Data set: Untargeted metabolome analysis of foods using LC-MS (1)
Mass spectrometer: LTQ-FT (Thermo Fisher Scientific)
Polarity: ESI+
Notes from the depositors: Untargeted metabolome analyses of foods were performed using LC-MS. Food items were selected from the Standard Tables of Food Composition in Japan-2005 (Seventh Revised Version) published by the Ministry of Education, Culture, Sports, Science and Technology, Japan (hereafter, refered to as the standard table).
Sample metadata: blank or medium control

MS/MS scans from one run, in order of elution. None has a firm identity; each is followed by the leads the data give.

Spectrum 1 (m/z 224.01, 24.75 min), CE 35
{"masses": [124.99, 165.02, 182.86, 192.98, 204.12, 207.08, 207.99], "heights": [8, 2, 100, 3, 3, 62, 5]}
Reads as inorganic or metal-containing ion. This scan alone may not settle the call. (p = 0.77)

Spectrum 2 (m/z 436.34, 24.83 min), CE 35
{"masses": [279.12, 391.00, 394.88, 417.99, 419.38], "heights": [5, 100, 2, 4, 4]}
Tentative composition C26H46NO4+. This spectrum alone may not be enough to confirm it.

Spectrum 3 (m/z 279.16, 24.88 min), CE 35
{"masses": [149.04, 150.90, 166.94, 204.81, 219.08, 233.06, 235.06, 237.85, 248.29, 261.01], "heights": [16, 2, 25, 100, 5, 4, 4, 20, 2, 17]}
Tentative composition C16H23O4+. This spectrum alone may not be enough to confirm it.
